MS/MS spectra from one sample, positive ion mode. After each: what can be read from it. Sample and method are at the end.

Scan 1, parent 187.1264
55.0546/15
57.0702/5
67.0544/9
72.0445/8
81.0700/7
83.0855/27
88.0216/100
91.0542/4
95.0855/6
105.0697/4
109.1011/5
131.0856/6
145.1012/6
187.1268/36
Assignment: [M+H]+ of C9H18N2S, probably 3-cyclohexyl-1,1-dimethylthiourea, CN(C)C(=S)NC1CCCCC1. (p = 0.72). Eluted at 5 s.
Fragment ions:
  55.0546 = C4H7+
  57.0702 = C4H9+
  67.0544 = C5H7+
  81.0700 = C6H9+
  83.0855 = C6H11+ from *C1CCCCC1
  88.0216 = C3H6NS+ (C6H13N lost)
  95.0855 = C7H11+ (C2H8N2S lost)
  109.1011 = C8H13+ (CH6N2S lost)
  187.1268 = C9H19N2S+ precursor
Possible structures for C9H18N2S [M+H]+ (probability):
  3-cyclohexyl-1,1-dimethylthiourea, CN(C)C(=S)NC1CCCCC1, p=72%
  not listed, p=28%

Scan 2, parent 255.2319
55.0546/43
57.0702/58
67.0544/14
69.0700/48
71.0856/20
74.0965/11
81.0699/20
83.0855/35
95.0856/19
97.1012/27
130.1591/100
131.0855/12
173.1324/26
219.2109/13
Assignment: The ion is C16H31O2+. Likely class: Fatty Acyls. (p = 1.00). Eluted at 7 s.
Fragment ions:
  55.0546 = C4H7+
  57.0702 = C4H9+
  67.0544 = C5H7+
  69.0700 = C5H9+
  71.0856 = C5H11+
  81.0699 = C6H9+
  83.0855 = C6H11+
  95.0856 = C7H11+
  97.1012 = C7H13+
  219.2109 = C16H27+ (2 H2O lost)

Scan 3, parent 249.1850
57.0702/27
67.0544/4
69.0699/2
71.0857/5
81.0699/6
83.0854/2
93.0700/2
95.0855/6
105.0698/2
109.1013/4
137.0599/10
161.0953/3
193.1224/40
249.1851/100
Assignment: [M+H]+ of C16H24O2; a weak lead is 3',5'-Bis(tert-butyl)-4'-hydroxyacetophenone, CC(=O)c1cc(C(C)(C)C)c(O)c(C(C)(C)C)c1 or something close to it. (p = 0.51). Eluted at 5 s.
Fragment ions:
  57.0702 = C4H9+
  67.0544 = C5H7+
  69.0699 = C5H9+
  71.0857 = C5H11+
  81.0699 = C6H9+
  83.0854 = C6H11+
  93.0700 = C7H9+
  95.0855 = C7H11+
  105.0698 = C8H9+
  109.1013 = C8H13+
  137.0599 = C8H9O2+
  161.0953 = C11H13O+ (C5H12O lost)
  193.1224 = C12H17O2+ (C4H8 lost)
  249.1851 = C16H25O2+ precursor
Possible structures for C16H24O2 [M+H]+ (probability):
  3',5'-Bis(tert-butyl)-4'-hydroxyacetophenone, CC(=O)c1cc(C(C)(C)C)c(O)c(C(C)(C)C)c1, p=31%
  not listed, p=69%

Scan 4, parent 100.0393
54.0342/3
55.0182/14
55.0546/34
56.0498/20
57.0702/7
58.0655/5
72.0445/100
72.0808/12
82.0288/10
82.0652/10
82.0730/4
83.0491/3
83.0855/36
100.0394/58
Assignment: [M+H]+ of C4H5NO2; best candidate, uncertain: Succinimide, O=C1CCC(=O)N1. (p = 0.55). Eluted at 10 s.
Fragment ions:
  55.0182 = C3H3O+ (CH3NO lost)
  56.0498 = C3H6N+ (CO2 lost)
  72.0445 = C3H6NO+ (CO lost)
  82.0288 = C4H4NO+ (H2O lost)
  100.0394 = C4H6NO2+ precursor
Possible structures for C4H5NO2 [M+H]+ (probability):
  Succinimide, O=C1CCC(=O)N1, p=55%
  5-iminooxolan-2-one, N=C1CCC(=O)O1, p=12%
  not listed, p=33%

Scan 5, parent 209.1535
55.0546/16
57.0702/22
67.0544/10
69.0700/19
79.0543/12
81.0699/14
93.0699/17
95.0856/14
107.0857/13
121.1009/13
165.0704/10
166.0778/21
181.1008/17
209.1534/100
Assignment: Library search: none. No confident formula. Fragments with one fitting formula: 121.1009 C9H13+, 107.0857 C8H11+, 95.0856 C7H11+, 93.0699 C7H9+, 81.0699 C6H9+, 79.0543 C6H7+, 69.0700 C5H9+, 67.0544 C5H7+, 57.0702 C4H9+, 55.0546 C4H7+. Eluted at 8 s.

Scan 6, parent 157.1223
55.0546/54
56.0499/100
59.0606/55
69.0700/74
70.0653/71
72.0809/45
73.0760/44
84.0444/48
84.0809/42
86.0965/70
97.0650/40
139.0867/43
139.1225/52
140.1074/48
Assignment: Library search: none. No confident formula. Fragments with one fitting formula: 97.0650 C6H9O+, 86.0965 C5H12N+, 84.0809 C5H10N+, 84.0444 C4H6NO+, 69.0700 C5H9+, 55.0546 C4H7+. Commonly read as 86.0965 (leucine or isoleucine immonium), 84.0809 (lysine or pipecolate immonium), 84.0444 (glutamate or glutamine fragment), though other structures fit. Eluted at 14 s.

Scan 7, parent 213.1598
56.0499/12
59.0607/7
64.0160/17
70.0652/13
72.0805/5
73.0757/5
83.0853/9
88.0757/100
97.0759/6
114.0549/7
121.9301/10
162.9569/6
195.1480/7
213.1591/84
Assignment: Likely formula C11H20N2O2 ([M+H]+, ion C11H21N2O2+). This scan alone may not settle the call. (p = 0.70). Eluted at 26 s.
Fragment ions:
  56.0499 = C3H6N+
  59.0607 = C2H7N2+
  70.0652 = C4H8N+
  72.0805 = C4H10N+
  73.0757 = C3H9N2+
  83.0853 = C6H11+
  88.0757 = C4H10NO+
  97.0759 = C5H9N2+
  114.0549 = C5H8NO2+ (C6H13N lost)
  213.1591 = C11H21N2O2+ precursor

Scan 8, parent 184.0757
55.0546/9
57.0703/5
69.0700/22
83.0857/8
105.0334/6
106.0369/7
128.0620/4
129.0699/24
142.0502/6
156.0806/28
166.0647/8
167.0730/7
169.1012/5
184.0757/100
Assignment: The ion is C12H10NO+. Eluted at 10 s.

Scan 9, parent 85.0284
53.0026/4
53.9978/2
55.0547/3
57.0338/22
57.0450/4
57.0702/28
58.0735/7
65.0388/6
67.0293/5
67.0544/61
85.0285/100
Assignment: Likely formula C4H4O2 ([M+H]+, ion C4H5O2+). Eluted at 9 s.

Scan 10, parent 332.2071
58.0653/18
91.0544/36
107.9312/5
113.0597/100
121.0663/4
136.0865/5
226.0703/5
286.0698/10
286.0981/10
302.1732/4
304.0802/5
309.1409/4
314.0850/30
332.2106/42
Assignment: Ion formula probably C16H30NO6+. This spectrum alone may not be enough to confirm it. (p = 0.74). Eluted at 15 s.
Fragment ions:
  91.0544 = C7H7+
  113.0597 = C6H9O2+
  332.2106 = C16H30NO6+ precursor

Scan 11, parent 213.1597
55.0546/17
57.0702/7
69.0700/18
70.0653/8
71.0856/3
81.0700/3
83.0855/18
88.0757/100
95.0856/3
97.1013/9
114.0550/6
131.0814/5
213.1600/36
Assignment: Likely formula C11H20N2O2 ([M+H]+, ion C11H21N2O2+). (p = 0.73). Eluted at 4 s.
Fragment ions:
  55.0546 = C4H7+
  57.0702 = C4H9+
  69.0700 = C5H9+
  70.0653 = C4H8N+
  83.0855 = C6H11+
  88.0757 = C4H10NO+
  97.1013 = C7H13+
  114.0550 = C5H8NO2+ (C6H13N lost)
  131.0814 = C5H11N2O2+ (C6H10 lost)
  213.1600 = C11H21N2O2+ precursor

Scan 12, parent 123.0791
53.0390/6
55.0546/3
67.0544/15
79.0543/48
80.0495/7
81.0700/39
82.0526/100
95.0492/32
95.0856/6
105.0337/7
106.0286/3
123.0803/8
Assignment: The ion is C8H11O+. (p = 0.92). Eluted at 14 s.
Fragment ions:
  53.0390 = C4H5+ (C4H6O lost)
  67.0544 = C5H7+ (C3H4O lost)
  79.0543 = C6H7+ (C2H4O lost)
  81.0700 = C6H9+ (C2H2O lost)
  95.0492 = C6H7O+ (C2H4 lost)
  95.0856 = C7H11+ (CO lost)
  123.0803 = C8H11O+ precursor

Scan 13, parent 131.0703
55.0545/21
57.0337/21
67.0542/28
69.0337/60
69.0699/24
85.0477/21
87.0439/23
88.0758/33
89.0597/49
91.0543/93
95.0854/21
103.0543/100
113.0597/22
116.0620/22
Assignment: Likely formula C6H10O3 ([M+H]+, ion C6H11O3+). Eluted at 6 s.

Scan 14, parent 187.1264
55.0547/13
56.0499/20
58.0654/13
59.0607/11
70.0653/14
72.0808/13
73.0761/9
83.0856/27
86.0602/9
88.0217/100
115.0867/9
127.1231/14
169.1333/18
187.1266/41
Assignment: Ion formula probably C9H19N2S+. This spectrum alone may not be enough to confirm it. (p = 0.67). Eluted at 37 s.
Fragment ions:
  55.0547 = C4H7+
  56.0499 = C3H6N+
  58.0654 = C3H8N+
  59.0607 = C2H7N2+
  70.0653 = C4H8N+
  72.0808 = C4H10N+
  73.0761 = C3H9N2+
  83.0856 = C6H11+
  88.0217 = C3H6NS+ (C6H13N lost)
  127.1231 = C7H15N2+ (C2H4S lost)
  187.1266 = C9H19N2S+ precursor
Possible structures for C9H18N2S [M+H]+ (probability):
  3-cyclohexyl-1,1-dimethylthiourea, CN(C)C(=S)NC1CCCCC1, p=39%
  not listed, p=61%

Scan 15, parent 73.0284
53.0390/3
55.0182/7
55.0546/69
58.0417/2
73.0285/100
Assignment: Likely formula C3H4O2 ([M+H]+, ion C3H5O2+). Eluted at 2 s.

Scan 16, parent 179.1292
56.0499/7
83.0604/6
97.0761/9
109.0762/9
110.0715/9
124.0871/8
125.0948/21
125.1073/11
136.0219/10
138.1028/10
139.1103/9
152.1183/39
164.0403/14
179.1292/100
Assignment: Ion formula probably C9H15N4+. (p = 0.56). Eluted at 40 s.
Fragment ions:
  56.0499 = C3H6N+
  83.0604 = C4H7N2+ (C5H8N2 lost)
  97.0761 = C5H9N2+ (C4H6N2 lost)
  109.0762 = C6H9N2+ (C3H6N2 lost)
  110.0715 = C5H8N3+ (C4H7N lost)
  124.0871 = C6H10N3+ (C3H5N lost)
  125.1073 = C7H13N2+ (C2H2N2 lost)
  138.1028 = C7H12N3+ (C2H3N lost)
  152.1183 = C8H14N3+ (HCN lost)
  179.1292 = C9H15N4+ precursor
Possible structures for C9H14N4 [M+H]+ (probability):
  2-[4-(cyanomethyl)-3-methylpiperazin-1-yl]acetonitrile, CC1CN(CC#N)CCN1CC#N, p=14%
  not listed, p=86%

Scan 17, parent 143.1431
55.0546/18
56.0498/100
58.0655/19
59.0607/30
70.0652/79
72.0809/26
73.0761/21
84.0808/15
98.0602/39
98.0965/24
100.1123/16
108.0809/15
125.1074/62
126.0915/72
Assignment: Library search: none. No confident formula. Fragments with one fitting formula: 100.1123 C6H14N+, 98.0965 C6H12N+, 84.0808 C5H10N+, 73.0761 C3H9N2+, 72.0809 C4H10N+, 70.0652 C4H8N+, 55.0546 C4H7+. Commonly read as 84.0808 (lysine or pipecolate immonium), 70.0652 (proline immonium), though other structures fit. Eluted at 15 s.

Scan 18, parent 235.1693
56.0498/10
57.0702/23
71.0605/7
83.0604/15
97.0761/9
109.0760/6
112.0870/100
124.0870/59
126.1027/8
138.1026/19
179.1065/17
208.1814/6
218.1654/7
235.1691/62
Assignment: The ion is C15H23O2+. This scan alone may not settle the call. Eluted at 15 s.

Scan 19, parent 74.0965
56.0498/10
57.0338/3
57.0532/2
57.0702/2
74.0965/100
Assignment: Ion formula probably C4H12N+. Possibly formed in the source. Eluted at 37 s.

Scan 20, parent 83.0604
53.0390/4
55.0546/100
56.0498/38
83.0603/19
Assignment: Likely formula C4H6N2 ([M+H]+, ion C4H7N2+). Eluted at 10 s.

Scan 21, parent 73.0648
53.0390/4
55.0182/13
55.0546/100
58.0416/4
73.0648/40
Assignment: Likely formula C4H8O ([M+H]+, ion C4H9O+). Likely class: Organooxygen compounds. (p = 0.95). Eluted at 3 s.
Fragment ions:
  55.0546 = C4H7+ (H2O lost)
  73.0648 = C4H9O+ precursor
Possible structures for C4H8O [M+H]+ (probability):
  Butanone, CCC(C)=O, p=47%
  2-methylpropanal, CC(C)C=O, p=11%
  not listed, p=42%

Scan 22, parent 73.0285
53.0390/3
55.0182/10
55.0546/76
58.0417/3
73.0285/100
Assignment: Likely formula C3H4O2 ([M+H]+, ion C3H5O2+). Eluted at 12 s.

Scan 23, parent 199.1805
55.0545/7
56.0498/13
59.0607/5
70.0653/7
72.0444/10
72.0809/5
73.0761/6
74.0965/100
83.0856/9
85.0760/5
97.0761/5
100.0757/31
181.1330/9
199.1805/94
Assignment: [M+H]+ of C11H22N2O; best candidate, uncertain: 3-cyclohexyl-1,1-diethylurea, CCN(CC)C(=O)NC1CCCCC1. Likely class: Organic carbonic acids and derivatives. (p = 0.53). Eluted at 21 s.
Fragment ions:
  55.0545 = C4H7+
  56.0498 = C3H6N+
  59.0607 = C2H7N2+
  70.0653 = C4H8N+
  72.0444 = C3H6NO+
  72.0809 = C4H10N+
  73.0761 = C3H9N2+
  74.0965 = C4H12N+
  83.0856 = C6H11+
  85.0760 = C4H9N2+
  97.0761 = C5H9N2+
  100.0757 = C5H10NO+ (C6H13N lost)
  199.1805 = C11H23N2O+ precursor
Possible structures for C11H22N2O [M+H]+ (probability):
  3-cyclohexyl-1,1-diethylurea, CCN(CC)C(=O)NC1CCCCC1, p=53%
  not listed, p=47%

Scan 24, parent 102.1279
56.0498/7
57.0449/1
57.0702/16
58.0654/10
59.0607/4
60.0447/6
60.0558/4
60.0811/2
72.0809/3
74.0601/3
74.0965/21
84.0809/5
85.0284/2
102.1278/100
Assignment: [M+H]+ of C6H15N; best candidate, uncertain: Triethylamine, CCN(CC)CC. Likely class: Organonitrogen compounds. (p = 0.59). Eluted at 16 s.
Fragment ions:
  57.0702 = C4H9+ (C2H7N lost)
  58.0654 = C3H8N+ (C3H8 lost)
  60.0811 = C3H10N+ (C3H6 lost)
  72.0809 = C4H10N+ (C2H6 lost)
  74.0965 = C4H12N+ (C2H4 lost)
  102.1278 = C6H16N+ precursor
Possible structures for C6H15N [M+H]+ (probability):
  Triethylamine, CCN(CC)CC, p=59%
  N,N-dimethylbutylamine, CCCCN(C)C, p=4%
  hexylamine, CCCCCCN, p=3%
  not listed, p=34%

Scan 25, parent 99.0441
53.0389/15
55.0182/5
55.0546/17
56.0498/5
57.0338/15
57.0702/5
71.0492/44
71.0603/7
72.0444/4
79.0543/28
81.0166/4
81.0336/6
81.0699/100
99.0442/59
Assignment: Likely formula C5H6O2 ([M+H]+, ion C5H7O2+). Eluted at 10 s.

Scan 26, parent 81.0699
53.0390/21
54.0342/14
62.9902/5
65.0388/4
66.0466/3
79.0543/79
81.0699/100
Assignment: The ion is C6H9+. Eluted at 9 s.

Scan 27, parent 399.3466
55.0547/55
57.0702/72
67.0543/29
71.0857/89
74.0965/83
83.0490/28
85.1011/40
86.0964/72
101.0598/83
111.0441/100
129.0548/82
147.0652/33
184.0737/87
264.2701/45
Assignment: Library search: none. No confident formula. Fragments with one fitting formula: 147.0652 C6H11O4+, 129.0548 C6H9O3+, 111.0441 C6H7O2+, 101.0598 C5H9O2+, 86.0964 C5H12N+, 85.1011 C6H13+, 83.0490 C5H7O+, 74.0965 C4H12N+, 71.0857 C5H11+, 67.0543 C5H7+, 57.0702 C4H9+, 55.0547 C4H7+. Eluted at 15 s.

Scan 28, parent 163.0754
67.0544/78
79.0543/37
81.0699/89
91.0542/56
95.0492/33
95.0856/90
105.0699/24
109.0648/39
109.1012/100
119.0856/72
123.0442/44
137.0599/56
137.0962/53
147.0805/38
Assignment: The ion is C10H11O2+. (p = 1.00). Eluted at 8 s.
Fragment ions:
  67.0544 = C5H7+ (C5H4O2 lost)
  79.0543 = C6H7+ (C4H4O2 lost)
  81.0699 = C6H9+ (C4H2O2 lost)
  91.0542 = C7H7+ (C3H4O2 lost)
  95.0492 = C6H7O+ (C4H4O lost)
  105.0699 = C8H9+ (C2H2O2 lost)
  109.0648 = C7H9O+ (C3H2O lost)
  119.0856 = C9H11+ (CO2 lost)
  123.0442 = C7H7O2+ (C3H4 lost)
  137.0599 = C8H9O2+ (C2H2 lost)
Possible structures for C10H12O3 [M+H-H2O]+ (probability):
  Propylparaben, CCCOC(=O)c1ccc(O)cc1, p=20%
  not listed, p=80%

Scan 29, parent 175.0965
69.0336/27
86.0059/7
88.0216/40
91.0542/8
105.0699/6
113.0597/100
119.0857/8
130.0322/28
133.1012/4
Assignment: Likely formula C8H14O4 ([M+H]+, ion C8H15O4+). (p = 0.89). Eluted at 7 s.
Fragment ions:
  69.0336 = C4H5O+
  91.0542 = C7H7+ (CH8O4 lost)
  113.0597 = C6H9O2+ (C2H6O2 lost)
Possible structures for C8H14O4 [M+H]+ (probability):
  2-(2-hydroxyethoxy)ethyl (E)-but-2-enoate, CC=CC(=O)OCCOCCO, p=14%
  2-(2-hydroxyethoxy)ethyl 2-methylprop-2-enoate, C=C(C)C(=O)OCCOCCO, p=11%
  2-[4-(2-hydroxyethoxy)but-2-ynoxy]ethanol, OCCOCC#CCOCCO, p=4%
  O=C(OCCOCCO)C1CC1 (in silico), p=3%
  not listed, p=68%

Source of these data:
Acquired on: Q Exactive
Sample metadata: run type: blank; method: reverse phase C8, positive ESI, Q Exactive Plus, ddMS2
Data set: Mice GIMap Large-Intestine Positive
